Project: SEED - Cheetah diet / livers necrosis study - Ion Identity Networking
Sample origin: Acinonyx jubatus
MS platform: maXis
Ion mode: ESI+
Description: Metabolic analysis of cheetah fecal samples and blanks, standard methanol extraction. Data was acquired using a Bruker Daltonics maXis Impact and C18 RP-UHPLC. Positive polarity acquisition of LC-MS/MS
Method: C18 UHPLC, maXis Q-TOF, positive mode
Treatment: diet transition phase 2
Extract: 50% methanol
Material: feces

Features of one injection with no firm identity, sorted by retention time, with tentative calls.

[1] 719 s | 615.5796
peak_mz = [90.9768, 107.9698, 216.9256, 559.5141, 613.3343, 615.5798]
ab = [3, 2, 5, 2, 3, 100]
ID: Composition C38H76N2NaO2+; not identified further. This ion alone may not settle the call.

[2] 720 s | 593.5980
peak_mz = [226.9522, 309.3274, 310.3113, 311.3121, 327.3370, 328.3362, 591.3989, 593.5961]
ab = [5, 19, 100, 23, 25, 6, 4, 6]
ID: Assigned ions: 327.3370 C20H43N2O+, 310.3113 C20H40NO+, 309.3274 C20H41N2+. [M+H]+ of C38H76N2O2; probably CCCCCCCCCCCCCCCCCC(=O)NCCNC(=O)CCCCCCCCCCCCCCCCC or a near isomer. Likely class: Fatty Acyls.
Chance of each structure for C38H76N2O2 [M+H]+: 0.75 CCCCCCCCCCCCCCCCCC(=O)NCCNC(=O)CCCCCCCCCCCCCCCCC; 0.25 other

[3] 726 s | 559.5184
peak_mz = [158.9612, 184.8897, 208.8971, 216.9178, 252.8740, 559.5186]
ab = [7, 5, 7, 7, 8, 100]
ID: Likely inorganic or metal-containing ion.
